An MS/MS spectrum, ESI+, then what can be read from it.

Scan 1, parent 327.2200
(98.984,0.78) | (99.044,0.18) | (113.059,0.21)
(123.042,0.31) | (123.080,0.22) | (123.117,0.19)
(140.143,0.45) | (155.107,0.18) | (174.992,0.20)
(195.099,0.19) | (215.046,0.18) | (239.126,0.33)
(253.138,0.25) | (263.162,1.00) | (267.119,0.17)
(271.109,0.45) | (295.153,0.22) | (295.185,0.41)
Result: Small ions: 140.143 C9H18N+, 123.117 C9H15+. Eluted at 374 s.

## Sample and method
Organism: Homo sapiens
Mass spectrometer: LTQ Orbitrap Velos
Preparation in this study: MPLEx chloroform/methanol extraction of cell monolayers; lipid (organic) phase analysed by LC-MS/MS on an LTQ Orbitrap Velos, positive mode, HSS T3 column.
Treatment: mock infection
Time: 48 h
Material: primary human airway epithelial cells
Method: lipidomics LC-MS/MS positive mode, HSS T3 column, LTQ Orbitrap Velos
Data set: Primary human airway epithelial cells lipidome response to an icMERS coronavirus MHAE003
